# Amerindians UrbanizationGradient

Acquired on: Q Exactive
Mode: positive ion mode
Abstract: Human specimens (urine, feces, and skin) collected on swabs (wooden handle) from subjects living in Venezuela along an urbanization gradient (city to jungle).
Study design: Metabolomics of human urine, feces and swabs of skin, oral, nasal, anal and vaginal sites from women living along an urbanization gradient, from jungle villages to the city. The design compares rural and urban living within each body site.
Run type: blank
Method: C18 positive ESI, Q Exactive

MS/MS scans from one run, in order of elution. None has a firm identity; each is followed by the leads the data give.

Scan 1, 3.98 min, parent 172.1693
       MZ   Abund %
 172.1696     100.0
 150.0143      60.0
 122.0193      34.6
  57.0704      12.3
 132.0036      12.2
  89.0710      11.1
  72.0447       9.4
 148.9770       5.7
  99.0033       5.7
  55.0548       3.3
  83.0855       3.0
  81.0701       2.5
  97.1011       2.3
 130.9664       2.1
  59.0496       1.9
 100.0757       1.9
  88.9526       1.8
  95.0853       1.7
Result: Ion formula C10H22NO+; adduct and structure open.

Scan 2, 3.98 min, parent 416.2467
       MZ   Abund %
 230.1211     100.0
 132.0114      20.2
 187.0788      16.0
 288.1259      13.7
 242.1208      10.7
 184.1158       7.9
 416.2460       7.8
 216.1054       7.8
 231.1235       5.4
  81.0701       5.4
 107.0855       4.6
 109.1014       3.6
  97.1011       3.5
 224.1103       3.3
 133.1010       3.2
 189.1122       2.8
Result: Formula candidates: C21H38NO5S+ (score 0.65, explains 100%). The first would be C21H37NO5S as [M+H]+. Under C21H38NO5S+: peaks explained: 288.1259 C13H22NO4S+, 242.1208 C12H20NO2S+, 230.1211 C11H20NO2S+, 216.1054 C10H18NO2S+, 187.0788 C9H15O2S+, 184.1158 C10H18NS+, 132.0114 C4H6NO2S+, 107.0855 C8H11+, 81.0701 C6H9+. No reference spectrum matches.

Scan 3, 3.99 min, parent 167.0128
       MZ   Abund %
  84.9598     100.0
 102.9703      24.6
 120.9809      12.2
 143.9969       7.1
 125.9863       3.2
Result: Likely calcium adduct ion: CaC5H7N2O2+. Confidence 0.89.

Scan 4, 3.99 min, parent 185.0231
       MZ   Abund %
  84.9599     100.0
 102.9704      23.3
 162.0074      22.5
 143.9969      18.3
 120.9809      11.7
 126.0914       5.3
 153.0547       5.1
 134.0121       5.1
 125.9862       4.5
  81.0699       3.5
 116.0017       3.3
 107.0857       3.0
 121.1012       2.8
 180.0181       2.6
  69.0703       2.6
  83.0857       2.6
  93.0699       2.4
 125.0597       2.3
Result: Likely calcium adduct ion: CaC5H9N2O3+. Confidence 0.93.

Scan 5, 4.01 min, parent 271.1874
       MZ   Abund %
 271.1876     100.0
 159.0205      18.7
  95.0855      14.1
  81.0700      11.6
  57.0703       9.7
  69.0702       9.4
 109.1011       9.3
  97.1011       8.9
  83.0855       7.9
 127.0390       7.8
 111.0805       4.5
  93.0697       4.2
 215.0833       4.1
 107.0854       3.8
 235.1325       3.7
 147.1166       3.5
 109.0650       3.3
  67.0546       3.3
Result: Fragments with one fitting formula: 69.0702 C5H9+, 67.0546 C5H7+, 57.0703 C4H9+. Formula: undetermined. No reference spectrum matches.

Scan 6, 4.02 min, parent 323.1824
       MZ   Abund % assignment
 323.1825     100.0 precursor
  87.0442      12.0 C4H7O2+
  81.0702      10.4   C6H9+
  93.0699       5.1   C7H9+
 107.0854       4.4  C8H11+
  95.0857       4.4  C7H11+
  55.0547       3.6   C4H7+
 135.0813       3.5 C9H11O+
 109.0643       3.4  C7H9O+
 159.1172       3.3 C12H15+
 287.1996       3.1
 282.9087       3.1
  83.0858       3.0  C6H11+
 129.0709       2.9  C10H9+
 119.0856       2.9  C9H11+
 125.0972       2.7 C8H13O+
  69.0703       2.7   C5H9+
  65.0069       2.3
Result: Ion C16H28NaO5+, likely [M+Na]+ of C16H28O5; structure open. Another ion of the same compound would help confirm this. Confidence 0.80.

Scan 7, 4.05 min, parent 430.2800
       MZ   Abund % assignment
 133.0649     100.0  C9H9O+
 134.0683      24.8
 359.2225      20.6 C22H31O4+
 247.1687      18.1
  81.0701      15.5   C6H9+
 341.2114      14.0 C22H29O3+
 107.0856      13.4  C8H11+
 109.1009      12.0  C8H13+
 217.1224      11.7 C14H17O2+
 133.1009      11.3 C10H13+
 323.2002      11.3
  95.0855      10.4  C7H11+
 377.2317       9.5 C22H33O5+
 145.1013       9.4 C11H13+
  93.0699       9.2   C7H9+
 159.1168       9.1 C12H15+
 229.1590       8.8 C16H21O+
 149.0964       8.7 C10H13O+
Result: Ion C22H40NO7+, likely [M+NH4]+ of C22H36O7; structure open. Confidence 0.88.

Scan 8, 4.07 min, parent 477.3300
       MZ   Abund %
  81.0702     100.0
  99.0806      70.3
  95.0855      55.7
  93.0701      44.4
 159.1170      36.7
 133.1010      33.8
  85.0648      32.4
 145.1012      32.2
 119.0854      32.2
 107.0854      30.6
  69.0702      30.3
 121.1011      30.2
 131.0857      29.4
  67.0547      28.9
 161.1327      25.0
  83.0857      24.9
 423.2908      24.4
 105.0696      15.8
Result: Fragments with one fitting formula: 161.1327 C12H17+, 159.1170 C12H15+, 145.1012 C11H13+, 133.1010 C10H13+, 131.0857 C10H11+, 119.0854 C9H11+, 107.0854 C8H11+, 105.0696 C8H9+, 95.0855 C7H11+, 93.0701 C7H9+, 83.0857 C6H11+, 81.0702 C6H9+, 69.0702 C5H9+, 67.0547 C5H7+. Formula candidates: C27H45N2O5+ (score 0.10, explains 96%). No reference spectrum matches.

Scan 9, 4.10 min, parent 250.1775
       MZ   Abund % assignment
 250.1777     100.0 precursor
  59.0497      30.4  C3H7O+
  93.0699       8.9   C7H9+
  95.0855       8.2  C7H11+
  81.0701       7.0   C6H9+
  91.0544       6.6   C7H7+
 107.0852       6.5  C8H11+
  57.0703       6.0   C4H9+
 147.1168       5.7 C11H15+
 133.1019       5.5 C10H13+
 135.1169       3.7 C10H15+
 105.0700       3.7   C8H9+
  67.0545       3.4   C5H7+
 233.1173       3.3
 121.1014       3.0
 131.0857       2.9 C10H11+
  69.0702       2.9   C5H9+
 109.1010       2.8  C8H13+
Result: Ion C13H25NNaO2+, likely [M+Na]+ of C13H25NO2; structure open. Another ion of the same compound would help confirm this. Confidence 0.75.

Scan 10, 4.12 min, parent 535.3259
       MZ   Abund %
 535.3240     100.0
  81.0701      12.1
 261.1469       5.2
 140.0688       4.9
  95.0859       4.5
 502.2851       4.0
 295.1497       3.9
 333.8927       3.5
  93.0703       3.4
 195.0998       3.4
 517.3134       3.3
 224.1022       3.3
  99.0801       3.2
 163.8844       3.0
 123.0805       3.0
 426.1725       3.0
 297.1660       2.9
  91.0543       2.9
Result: Fragments with one fitting formula: 95.0859 C7H11+, 93.0703 C7H9+, 91.0543 C7H7+, 81.0701 C6H9+. Formula: undetermined. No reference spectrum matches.

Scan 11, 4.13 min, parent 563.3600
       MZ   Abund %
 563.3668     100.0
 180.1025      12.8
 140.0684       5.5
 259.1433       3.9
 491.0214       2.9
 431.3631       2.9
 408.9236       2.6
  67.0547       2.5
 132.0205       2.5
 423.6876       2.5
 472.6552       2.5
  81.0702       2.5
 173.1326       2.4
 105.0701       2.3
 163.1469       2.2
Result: Fragments with one fitting formula: 173.1326 C13H17+, 105.0701 C8H9+, 81.0702 C6H9+, 67.0547 C5H7+. Formula: undetermined. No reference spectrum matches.

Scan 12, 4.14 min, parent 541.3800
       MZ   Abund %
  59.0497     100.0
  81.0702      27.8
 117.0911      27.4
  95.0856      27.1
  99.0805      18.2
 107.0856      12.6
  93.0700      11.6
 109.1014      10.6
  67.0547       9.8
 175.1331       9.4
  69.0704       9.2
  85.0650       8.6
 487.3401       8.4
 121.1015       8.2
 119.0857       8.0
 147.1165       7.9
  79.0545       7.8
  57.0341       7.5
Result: Fragments with one fitting formula: 147.1165 C11H15+, 119.0857 C9H11+, 109.1014 C8H13+, 107.0856 C8H11+, 95.0856 C7H11+, 93.0700 C7H9+, 85.0650 C5H9O+, 81.0702 C6H9+, 79.0545 C6H7+, 69.0704 C5H9+, 67.0547 C5H7+, 59.0497 C3H7O+, 57.0341 C3H5O+. Formula: undetermined. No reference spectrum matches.

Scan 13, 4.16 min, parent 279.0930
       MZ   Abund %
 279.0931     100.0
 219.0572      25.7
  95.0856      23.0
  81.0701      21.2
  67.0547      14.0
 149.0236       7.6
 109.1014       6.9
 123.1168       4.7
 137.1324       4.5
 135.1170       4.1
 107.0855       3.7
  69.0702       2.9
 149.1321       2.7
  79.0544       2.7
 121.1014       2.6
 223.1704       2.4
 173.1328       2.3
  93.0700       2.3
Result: Ion formula C18H16OP+; adduct and structure open.

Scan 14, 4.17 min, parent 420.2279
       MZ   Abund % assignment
 295.1436     100.0 C18H19N2O2+
 166.0864      57.9 C9H12NO2+
 130.0652      31.3  C9H8N+
 180.1020      17.7 C10H14NO2+
 291.1698      11.6 C16H23N2O3+
 296.1468       7.1
 303.1700       6.5 C17H23N2O3+
Result: Tentative composition C25H30N3O3+. Confidence 0.61.

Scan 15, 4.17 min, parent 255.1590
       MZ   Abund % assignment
 195.1380     100.0 C12H19O2+
 109.1013      18.8  C8H13+
 139.0753      12.5 C8H11O2+
 149.1328      11.9 C11H17+
 151.1481      10.7 C11H19+
  57.0704      10.3   C4H9+
 255.1591       9.7 precursor
  95.0857       7.6  C7H11+
 167.1431       7.3 C11H19O+
 137.0960       6.4 C9H13O+
 135.0804       5.8 C9H11O+
 191.1431       4.9 C13H19O+
 125.0964       4.9 C8H13O+
 107.0855       4.8  C8H11+
  81.0701       4.6   C6H9+
  83.0858       4.6  C6H11+
 232.9277       4.4
 193.1587       4.3 C13H21O+
Result: Ion C14H23O4+, likely [M+H]+ of C14H22O4; structure open. Confidence 0.90.
